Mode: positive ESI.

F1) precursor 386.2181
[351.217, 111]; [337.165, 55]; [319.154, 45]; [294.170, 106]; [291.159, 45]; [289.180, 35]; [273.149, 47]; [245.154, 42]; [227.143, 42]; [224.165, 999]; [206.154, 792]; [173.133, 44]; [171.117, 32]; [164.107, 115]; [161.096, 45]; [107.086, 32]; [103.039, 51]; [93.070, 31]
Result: Small ions: 164.107 C10H14NO+, 103.039 C4H7O3+. Formula: undetermined. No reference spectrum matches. tR 8.0 min.

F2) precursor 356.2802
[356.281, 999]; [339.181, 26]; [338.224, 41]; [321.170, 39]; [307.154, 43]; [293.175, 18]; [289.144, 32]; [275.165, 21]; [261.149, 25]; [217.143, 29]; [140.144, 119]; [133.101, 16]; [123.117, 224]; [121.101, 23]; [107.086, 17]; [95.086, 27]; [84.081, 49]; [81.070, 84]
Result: Small ions: 140.144 C9H18N+, 123.117 C9H15+, 95.086 C7H11+, 84.081 C5H10N+, 81.070 C6H9+. Formula: undetermined. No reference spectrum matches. tR 7.6 min.

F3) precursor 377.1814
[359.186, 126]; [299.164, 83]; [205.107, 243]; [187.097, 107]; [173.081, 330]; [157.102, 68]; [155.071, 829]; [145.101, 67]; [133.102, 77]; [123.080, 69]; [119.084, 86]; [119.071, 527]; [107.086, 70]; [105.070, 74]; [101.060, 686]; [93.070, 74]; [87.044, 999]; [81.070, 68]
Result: Small ions: 173.081 C8H13O4+, 155.071 C8H11O3+, 119.071 C5H11O3+, 101.060 C5H9O2+, 87.044 C4H7O2+. Formula: undetermined. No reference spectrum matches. tR 7.5 min.

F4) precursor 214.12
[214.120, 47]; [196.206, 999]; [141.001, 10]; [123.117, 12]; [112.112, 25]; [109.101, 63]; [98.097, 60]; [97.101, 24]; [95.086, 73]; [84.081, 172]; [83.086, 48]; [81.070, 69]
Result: Small ions: 109.101 C8H13+, 98.097 C6H12N+, 95.086 C7H11+, 84.081 C5H10N+, 81.070 C6H9+. Formula: undetermined. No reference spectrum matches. tR 7.8 min.

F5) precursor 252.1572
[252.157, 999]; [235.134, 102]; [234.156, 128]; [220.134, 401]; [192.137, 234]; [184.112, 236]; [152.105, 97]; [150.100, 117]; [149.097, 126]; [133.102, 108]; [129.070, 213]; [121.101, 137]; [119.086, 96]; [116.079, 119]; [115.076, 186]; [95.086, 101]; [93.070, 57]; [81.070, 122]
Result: Small ions: 115.076 C6H11O2+, 95.086 C7H11+, 81.070 C6H9+. Formula: undetermined. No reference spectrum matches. tR 7.8 min.

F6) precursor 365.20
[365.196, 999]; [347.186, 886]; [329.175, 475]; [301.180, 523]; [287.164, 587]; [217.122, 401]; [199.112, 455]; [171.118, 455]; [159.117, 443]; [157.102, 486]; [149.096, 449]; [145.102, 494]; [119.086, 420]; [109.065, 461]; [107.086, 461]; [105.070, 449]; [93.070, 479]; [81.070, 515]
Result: Probably not a sample metabolite as such: calcium adduct ion, CaC16H36NO3Cl+. This scan alone may not settle the call. Estimated probability 0.69. tR 7.6 min.

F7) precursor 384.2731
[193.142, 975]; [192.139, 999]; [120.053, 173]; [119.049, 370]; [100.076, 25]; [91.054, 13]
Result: Ion formula probably C24H35N2O2+. The selected precursor is its M+1 isotope peak. Estimated probability 0.79. tR 7.8 min.

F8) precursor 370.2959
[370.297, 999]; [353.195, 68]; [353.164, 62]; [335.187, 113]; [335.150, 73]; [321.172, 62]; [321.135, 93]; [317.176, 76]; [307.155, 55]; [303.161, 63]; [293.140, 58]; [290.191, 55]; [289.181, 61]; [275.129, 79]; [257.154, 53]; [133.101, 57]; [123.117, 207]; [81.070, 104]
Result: Small ions: 133.101 C10H13+, 123.117 C9H15+, 81.070 C6H9+. Formula: undetermined. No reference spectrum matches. tR 7.6 min.

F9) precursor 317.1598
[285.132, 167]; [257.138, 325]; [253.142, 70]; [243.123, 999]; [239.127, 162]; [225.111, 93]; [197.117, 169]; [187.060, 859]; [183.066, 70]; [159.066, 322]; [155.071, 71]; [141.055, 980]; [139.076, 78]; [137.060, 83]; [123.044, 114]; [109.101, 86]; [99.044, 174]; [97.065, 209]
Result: Small ions: 159.066 C7H11O4+, 141.055 C7H9O3+, 123.044 C7H7O2+, 99.044 C5H7O2+, 97.065 C6H9O+. Formula: undetermined. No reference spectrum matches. tR 7.7 min.

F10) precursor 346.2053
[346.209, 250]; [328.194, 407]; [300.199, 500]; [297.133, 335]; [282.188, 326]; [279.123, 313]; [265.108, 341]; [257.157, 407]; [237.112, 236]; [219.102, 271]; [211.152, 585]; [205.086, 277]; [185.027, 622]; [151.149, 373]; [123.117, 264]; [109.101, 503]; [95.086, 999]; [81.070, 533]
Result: Small ions: 151.149 C11H19+, 123.117 C9H15+, 109.101 C8H13+, 95.086 C7H11+, 81.070 C6H9+. Formula: undetermined. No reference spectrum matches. tR 7.7 min.

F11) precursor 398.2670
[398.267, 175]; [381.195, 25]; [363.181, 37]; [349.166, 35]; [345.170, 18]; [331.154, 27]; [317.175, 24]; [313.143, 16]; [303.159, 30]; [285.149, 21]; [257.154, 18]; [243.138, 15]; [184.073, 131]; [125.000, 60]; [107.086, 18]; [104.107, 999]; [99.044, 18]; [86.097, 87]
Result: Small ions: 104.107 C5H14NO+, 86.097 C5H12N+. Formula: undetermined. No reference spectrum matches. tR 7.8 min.

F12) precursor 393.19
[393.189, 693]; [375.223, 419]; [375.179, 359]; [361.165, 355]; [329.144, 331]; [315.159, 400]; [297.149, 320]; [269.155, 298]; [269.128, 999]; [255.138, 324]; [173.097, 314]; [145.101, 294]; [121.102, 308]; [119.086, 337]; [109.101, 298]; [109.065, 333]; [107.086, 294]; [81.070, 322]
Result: Small ions: 121.102 C9H13+, 119.086 C9H11+, 109.101 C8H13+, 109.065 C7H9O+, 81.070 C6H9+. Formula: undetermined. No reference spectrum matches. tR 7.9 min.

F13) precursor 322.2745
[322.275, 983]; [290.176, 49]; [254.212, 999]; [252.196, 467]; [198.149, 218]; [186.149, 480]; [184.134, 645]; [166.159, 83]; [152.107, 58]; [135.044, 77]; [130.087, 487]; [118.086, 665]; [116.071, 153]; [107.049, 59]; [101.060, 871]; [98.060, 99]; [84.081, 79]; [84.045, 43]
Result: Small ions: 130.087 C6H12NO2+, 118.086 C5H12NO2+, 116.071 C5H10NO2+, 101.060 C5H9O2+, 98.060 C5H8NO+. Formula: undetermined. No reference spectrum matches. tR 8.0 min.

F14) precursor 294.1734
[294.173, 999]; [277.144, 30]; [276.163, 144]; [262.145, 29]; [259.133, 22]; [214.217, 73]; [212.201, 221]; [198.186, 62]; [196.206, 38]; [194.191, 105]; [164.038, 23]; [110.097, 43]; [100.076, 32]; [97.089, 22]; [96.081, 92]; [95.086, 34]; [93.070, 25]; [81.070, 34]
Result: Small ions: 110.097 C7H12N+, 100.076 C5H10NO+, 96.081 C6H10N+, 95.086 C7H11+, 81.070 C6H9+. Formula: undetermined. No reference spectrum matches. tR 7.5 min.

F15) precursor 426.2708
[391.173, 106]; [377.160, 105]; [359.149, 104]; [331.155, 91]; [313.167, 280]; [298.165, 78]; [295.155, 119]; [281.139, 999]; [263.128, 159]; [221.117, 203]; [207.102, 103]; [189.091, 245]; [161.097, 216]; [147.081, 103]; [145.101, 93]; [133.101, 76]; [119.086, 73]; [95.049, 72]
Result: Small ions: 145.101 C11H13+, 133.101 C10H13+, 119.086 C9H11+, 95.049 C6H7O+. Formula: undetermined. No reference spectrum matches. tR 7.6 min.

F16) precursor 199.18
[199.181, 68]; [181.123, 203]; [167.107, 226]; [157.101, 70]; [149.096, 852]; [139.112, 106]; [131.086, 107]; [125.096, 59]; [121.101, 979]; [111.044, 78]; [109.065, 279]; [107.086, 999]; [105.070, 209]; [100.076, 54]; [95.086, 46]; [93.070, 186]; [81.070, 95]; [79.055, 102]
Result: Small ions: 139.112 C9H15O+, 125.096 C8H13O+, 100.076 C5H10NO+, 81.070 C6H9+. Formula: undetermined. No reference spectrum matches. tR 7.5 min.

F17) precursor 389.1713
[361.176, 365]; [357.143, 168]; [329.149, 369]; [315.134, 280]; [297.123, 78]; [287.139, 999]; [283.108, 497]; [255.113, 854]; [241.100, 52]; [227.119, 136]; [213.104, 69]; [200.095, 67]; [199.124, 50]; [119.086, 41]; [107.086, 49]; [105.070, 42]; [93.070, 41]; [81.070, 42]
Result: Formula: undetermined. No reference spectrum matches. tR 7.7 min.

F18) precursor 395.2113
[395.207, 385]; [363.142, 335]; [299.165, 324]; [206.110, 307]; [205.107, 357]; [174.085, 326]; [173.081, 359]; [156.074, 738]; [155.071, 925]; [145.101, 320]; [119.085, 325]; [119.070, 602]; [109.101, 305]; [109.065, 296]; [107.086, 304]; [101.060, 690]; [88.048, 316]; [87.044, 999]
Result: Small ions: 173.081 C8H13O4+, 155.071 C8H11O3+, 119.070 C5H11O3+, 101.060 C5H9O2+, 87.044 C4H7O2+. Formula: undetermined. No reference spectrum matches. tR 7.5 min.

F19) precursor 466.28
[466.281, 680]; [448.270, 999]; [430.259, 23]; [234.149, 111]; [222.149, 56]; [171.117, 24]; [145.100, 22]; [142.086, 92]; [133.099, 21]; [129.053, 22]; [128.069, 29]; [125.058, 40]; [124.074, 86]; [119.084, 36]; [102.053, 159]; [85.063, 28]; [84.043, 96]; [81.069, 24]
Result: Small ions: 142.086 C7H12NO2+. Formula: undetermined. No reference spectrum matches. tR 7.8 min.

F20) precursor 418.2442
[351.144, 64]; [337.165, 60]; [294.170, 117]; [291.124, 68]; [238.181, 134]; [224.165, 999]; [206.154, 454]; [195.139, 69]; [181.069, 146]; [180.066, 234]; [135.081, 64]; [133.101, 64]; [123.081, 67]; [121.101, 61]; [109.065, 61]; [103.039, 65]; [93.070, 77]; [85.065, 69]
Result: Small ions: 133.101 C10H13+, 123.081 C8H11O+, 103.039 C4H7O3+, 93.070 C7H9+, 85.065 C5H9O+. Formula: undetermined. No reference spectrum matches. tR 7.9 min.

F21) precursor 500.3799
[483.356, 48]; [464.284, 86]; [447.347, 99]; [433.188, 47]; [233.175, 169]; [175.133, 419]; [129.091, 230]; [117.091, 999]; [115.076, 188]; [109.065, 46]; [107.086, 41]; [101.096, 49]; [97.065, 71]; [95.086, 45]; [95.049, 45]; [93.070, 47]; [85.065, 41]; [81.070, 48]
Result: Small ions: 129.091 C7H13O2+, 117.091 C6H13O2+, 115.076 C6H11O2+, 97.065 C6H9O+. Formula: undetermined. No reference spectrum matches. tR 7.8 min.

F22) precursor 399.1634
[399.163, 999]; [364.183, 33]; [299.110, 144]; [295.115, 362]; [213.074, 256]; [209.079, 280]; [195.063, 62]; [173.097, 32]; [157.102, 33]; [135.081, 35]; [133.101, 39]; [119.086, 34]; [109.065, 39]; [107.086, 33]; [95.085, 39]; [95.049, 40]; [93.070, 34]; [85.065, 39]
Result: Small ions: 133.101 C10H13+, 109.065 C7H9O+, 95.085 C7H11+, 95.049 C6H7O+, 85.065 C5H9O+. Formula: undetermined. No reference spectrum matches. tR 7.5 min.

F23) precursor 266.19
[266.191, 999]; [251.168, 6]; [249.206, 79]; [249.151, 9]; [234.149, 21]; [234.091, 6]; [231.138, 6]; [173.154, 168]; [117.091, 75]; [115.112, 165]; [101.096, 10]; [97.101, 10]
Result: Small ions: 173.154 C10H21O2+, 117.091 C6H13O2+, 115.112 C7H15O+, 101.096 C6H13O+. Formula: undetermined. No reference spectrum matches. tR 8.1 min.

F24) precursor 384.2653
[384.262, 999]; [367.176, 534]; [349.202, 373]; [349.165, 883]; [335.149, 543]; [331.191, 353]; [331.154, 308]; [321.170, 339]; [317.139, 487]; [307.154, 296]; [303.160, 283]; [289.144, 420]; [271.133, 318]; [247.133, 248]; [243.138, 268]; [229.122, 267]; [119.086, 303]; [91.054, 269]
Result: Small ions: 119.086 C9H11+, 91.054 C7H7+. Formula: undetermined. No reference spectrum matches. tR 7.6 min.

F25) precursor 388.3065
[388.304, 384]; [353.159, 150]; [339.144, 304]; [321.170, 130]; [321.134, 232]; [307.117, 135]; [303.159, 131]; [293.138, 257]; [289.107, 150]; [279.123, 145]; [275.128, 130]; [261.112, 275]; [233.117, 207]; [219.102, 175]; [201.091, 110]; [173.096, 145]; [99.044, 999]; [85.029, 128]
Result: Small ions: 99.044 C5H7O2+, 85.029 C4H5O2+. Formula: undetermined. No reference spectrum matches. tR 7.4 min.

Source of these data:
Source given for the study: environmental samples
MS platform: Q Exactive
Study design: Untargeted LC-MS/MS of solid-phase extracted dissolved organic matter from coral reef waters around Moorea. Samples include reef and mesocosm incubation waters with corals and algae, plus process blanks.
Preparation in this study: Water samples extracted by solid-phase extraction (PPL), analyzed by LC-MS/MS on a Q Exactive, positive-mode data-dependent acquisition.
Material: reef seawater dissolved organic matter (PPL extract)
Setting: coral reef, Moorea
Extract: solid-phase extraction (PPL)
Data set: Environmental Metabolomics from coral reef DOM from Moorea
